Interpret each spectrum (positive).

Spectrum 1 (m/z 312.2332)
m/z 84.0827, 8 | 115.0545, 11 <C9H7+ (C12H23NO lost)> | 128.0629, 11 <C10H8+•> | 131.0876, 8 | 141.0698, 11 <C11H9+ (C10H21NO lost)> | 206.1892, 13 | 294.2209, 86 <C21H28N+ (H2O lost)> | 295.2247, 28 | 296.2361, 11 | 312.2343, 100 <precursor>.
Annotation: Ion C21H30NO+, likely [M+H]+ of C21H29NO; structure open. Retention 337 s.
Chance of each structure for C21H29NO [M+H]+: 1-cyclohexyl-1-phenyl-4-piperidin-1-ylbut-2-yn-1-ol, OC(C#CCN1CCCCC1)(c1ccccc1)C1CCCCC1 (0.28); CC1(C(O)(C#CCN2CCCCC2)c2ccccc2)CCCC1 (0.14); CCC1(C(O)(C#CCN2CCCC2)c2ccccc2)CCCC1 (0.11); 1-cyclohexyl-1-phenyl-5-pyrrolidin-1-ylpent-3-yn-1-ol, OC(CC#CCN1CCCC1)(c1ccccc1)C1CCCCC1 (0.07); 1-cyclopentyl-1-phenyl-5-piperidin-1-ylpent-3-yn-1-ol, OC(CC#CCN1CCCCC1)(c1ccccc1)C1CCCC1 (0.07); not listed (0.33)

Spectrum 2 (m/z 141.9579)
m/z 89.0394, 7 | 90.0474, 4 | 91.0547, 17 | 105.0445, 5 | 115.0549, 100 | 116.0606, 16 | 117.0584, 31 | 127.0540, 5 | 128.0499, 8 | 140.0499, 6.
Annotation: Not annotated. Retention 53 s.

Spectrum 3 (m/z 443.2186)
m/z 98.0599, 30 <C5H8NO+> | 115.0874, 44 <C5H11N2O+> | 137.0602, 54 <C8H9O2+> | 201.0557, 42 <C12H9O3+> | 277.0854, 22 | 279.1012, 20 <C18H15O3+ (C6H16N2O3 lost)> | 305.0818, 79 | 325.1079, 19 <C19H17O5+ (C5H14N2O lost)> | 337.1072, 100 | 338.1102, 24.
Annotation: Ion formula probably C24H31N2O6+. Retention 225 s.

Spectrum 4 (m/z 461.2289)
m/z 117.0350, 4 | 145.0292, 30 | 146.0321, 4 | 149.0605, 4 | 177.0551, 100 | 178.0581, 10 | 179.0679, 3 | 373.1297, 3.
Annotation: Formula candidates: C24H33N2O7+ (score 0.39, explains 94%). Retention 192 s.

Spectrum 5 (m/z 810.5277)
m/z 146.9822, 59 <C2H5NaO4P+> | 184.0742, 61 | 502.3292, 100 | 503.3326, 36 | 623.4937, 37 | 624.4976, 18 | 747.4865, 33 | 748.4869, 23 <C40H72NNaO8P+ (C2H6O2 lost)> | 806.5634, 40 | 807.5583, 45.
Annotation: Ion formula probably C42H78NNaO10P+. This ion alone may not settle the call. Retention 542 s.

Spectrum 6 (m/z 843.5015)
m/z 184.0718, 8 | 283.0197, 100 <C6H13NaO9P+> | 284.0236, 7 | 561.4888, 25 | 562.4934, 14 | 583.4715, 10 | 584.4742, 5 | 599.5062, 10 | 812.4320, 8 | 843.5032, 30 <precursor>.
Annotation: Ion C42H77NaO13P+, likely [M+Na]+ of C42H77O13P; structure open. Class: Glycerophospholipids. Retention 513 s.

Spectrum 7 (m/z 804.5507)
m/z 146.9823, 64 <C2H5NaO4P+> | 465.2380, 6 <C23H39NaO6P+> | 599.5045, 23 | 600.5073, 10 | 621.4858, 63 | 622.4908, 27 | 745.4785, 61 <C41H71NaO8P+ (C3H9N lost)> | 746.4816, 30 | 747.4820, 6 | 804.5515, 100 <precursor>.
Annotation: Tentatively the lipid PC 36:4 (C44H80NO8P, [M+Na]+). Retention 534 s.

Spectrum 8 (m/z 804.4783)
m/z 146.9824, 100 <C2H5NaO4P+> | 184.0733, 28 | 207.9985, 17 <C3H8NNaO6P+> | 599.5018, 40 | 621.4865, 100 | 622.4874, 42 | 717.4435, 67 | 718.4463, 22 | 745.4774, 88 <C41H71NaO8P+ (CHNO2 lost)> | 746.4806, 47.
Annotation: Tentatively the lipid PS 36:5 (C42H72NO10P, [M+Na]+). Retention 532 s.

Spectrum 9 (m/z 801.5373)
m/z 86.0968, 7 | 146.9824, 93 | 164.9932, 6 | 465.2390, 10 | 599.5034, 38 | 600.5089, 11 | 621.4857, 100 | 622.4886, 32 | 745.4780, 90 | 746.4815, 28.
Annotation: Neutral losses: C4H8 to 745.4780. By mass alone: 86.0968 C5H12N+. Retention 542 s.

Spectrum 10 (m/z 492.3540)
m/z 312.2834, 5 <C23H36+•> | 330.3020, 22 <C19H40NO3+ (C6H10O5 lost)> | 474.3434, 10 <C25H48NO7+ (H2O lost)> | 492.3521, 100 <precursor>.
Annotation: Ion C25H50NO8+, likely [M+H]+ of C25H49NO8; structure open. Class: Fatty Acyls. Retention 242 s.

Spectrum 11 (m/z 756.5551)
m/z 109.1015, 3 | 123.1173, 3 | 184.0738, 16 <C5H15NO4P+> | 239.2376, 6 <C16H31O+> | 263.2368, 4 <C18H31O+> | 313.2738, 5 <C19H37O3+> | 337.2740, 5 <C21H37O3+> | 350.2702, 6 <C21H36NO3+> | 575.5038, 100 <C37H67O4+ (C5H12NO4P lost)> | 576.5080, 23.
Annotation: Likely the lipid PC 34:3 (C42H78NO8P, [M+H]+). Retention 559 s.

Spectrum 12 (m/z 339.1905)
m/z 117.0357, 6 | 145.0297, 37 <C9H5O2+ (C8H22N2O3 lost)> | 146.0340, 7 | 149.0562, 5 <C4H9N2O4+ (C13H18O lost)> | 177.0548, 100 <C10H9O3+ (C7H18N2O2 lost)> | 219.0677, 8 | 251.0913, 15 <C13H15O5+ (C4H12N2 lost)>.
Annotation: Ion formula probably C17H27N2O5+. Retention 106 s.

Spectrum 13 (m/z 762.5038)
m/z 164.0090, 7 <C2H8NNaO4P+> | 184.0733, 78 | 208.0004, 9 | 575.5046, 100 | 576.5088, 39 | 577.5098, 10 | 599.5010, 6 | 621.4807, 8 | 719.4639, 7 <C39H69NaO8P+ (C2H5N lost)> | 762.5046, 10 <precursor>.
Annotation: Ion formula probably C41H74NNaO8P+. Class: Glycerophospholipids. Retention 521 s.

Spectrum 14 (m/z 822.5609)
m/z 184.0737, 100 <C5H15NO4P+> | 185.0783, 4 | 225.2229, 3 | 299.2583, 3 | 561.4883, 34 <C36H65O4+> | 562.4922, 14 | 563.4924, 4 | 822.5621, 11 <precursor>.
Annotation: Ion C46H81NO9P+, likely [M+H]+ of C46H80NO9P; structure open. Retention 529 s.

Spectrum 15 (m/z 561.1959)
m/z 351.1056, 7 <C15H20NaO8+> | 365.1244, 5 | 381.1230, 5 | 399.1415, 29 <C20H24NaO7+ (C6H10O5 lost)> | 400.1419, 5 | 561.1946, 100 <precursor>.
Annotation: Ion C26H34NaO12+, likely [M+Na]+ of C26H34O12; structure open. Retention 197 s.

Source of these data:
Source given for the study: food metagenome
Acquired on: maXis
Preparation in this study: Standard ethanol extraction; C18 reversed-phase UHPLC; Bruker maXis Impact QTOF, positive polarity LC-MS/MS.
Sample metadata: extract: ethanol; material: taro root; method: C18 RP-UHPLC, positive mode, maXis Impact
Data set: GFOP - Food - Plate20 fruit/veg
Repository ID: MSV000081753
